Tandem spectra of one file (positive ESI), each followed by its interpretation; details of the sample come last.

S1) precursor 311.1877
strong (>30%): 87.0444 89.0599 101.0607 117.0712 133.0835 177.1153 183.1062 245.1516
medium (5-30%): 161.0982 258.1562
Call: Small ions: 101.0607 C5H9O2+, 89.0599 C4H9O2+, 87.0444 C4H7O2+. No formula scored well. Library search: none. RT 2.9 min.

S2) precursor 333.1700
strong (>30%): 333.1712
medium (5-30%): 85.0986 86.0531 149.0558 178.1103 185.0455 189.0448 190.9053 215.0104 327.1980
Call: No formula scored well. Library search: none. RT 2.9 min.

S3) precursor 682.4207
strong (>30%): 133.0860 [C6H13O3+] 665.3932 [C29H61O16+ loss of NH3] 682.4205 [C29H64NO16+ (precursor)]
medium (5-30%): 89.0608 [C4H9O2+] 134.0876 145.0875 177.1123 [C8H17O4+] 234.1412 666.3883 [C28H60NO16+ loss of CH4] 667.3970
Call: Tentative composition C29H64NO16+. The call may need more than this one scan. RT 3.0 min.

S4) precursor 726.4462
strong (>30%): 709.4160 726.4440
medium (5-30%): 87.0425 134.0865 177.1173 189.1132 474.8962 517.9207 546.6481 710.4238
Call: Losses from the precursor: NH3 to 709.4160. Small ions: 87.0425 C4H7O2+. No formula scored well. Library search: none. RT 3.0 min.

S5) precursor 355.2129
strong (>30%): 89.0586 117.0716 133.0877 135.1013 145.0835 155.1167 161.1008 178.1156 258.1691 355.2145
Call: Small ions: 135.1013 C6H15O3+, 89.0586 C4H9O2+. No formula scored well. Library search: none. RT 3.0 min.

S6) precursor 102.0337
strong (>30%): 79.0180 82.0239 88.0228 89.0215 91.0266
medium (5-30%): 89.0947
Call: No formula scored well. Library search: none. RT 3.1 min.

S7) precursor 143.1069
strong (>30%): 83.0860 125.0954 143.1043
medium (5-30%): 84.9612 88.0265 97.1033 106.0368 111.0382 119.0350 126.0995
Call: C8H15O2+; most likely C8H14O2 as [M+H]+. No structure assigned. RT 3.1 min.

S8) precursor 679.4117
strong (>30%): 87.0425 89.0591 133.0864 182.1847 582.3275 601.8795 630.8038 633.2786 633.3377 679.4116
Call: Tentative composition C30H63O16+. This scan alone may not settle the call. Much of the strong signal is not assigned to this ion. RT 3.2 min.

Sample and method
Source given for the study: Homo sapiens
Instrument: maXis
Study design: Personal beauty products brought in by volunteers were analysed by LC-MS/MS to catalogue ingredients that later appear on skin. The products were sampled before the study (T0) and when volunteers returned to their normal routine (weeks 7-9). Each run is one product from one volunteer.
Preparation in this study: Products extracted in 50:50 ethanol/water, dried, resuspended with internal standards (fluconazole, amitriptyline); UPLC C18 column, maXis Q-TOF, positive ESI, data-dependent MS/MS, m/z 80-2000.
Method: UPLC-Q-TOF maXis positive mode
Material: personal beauty product
Data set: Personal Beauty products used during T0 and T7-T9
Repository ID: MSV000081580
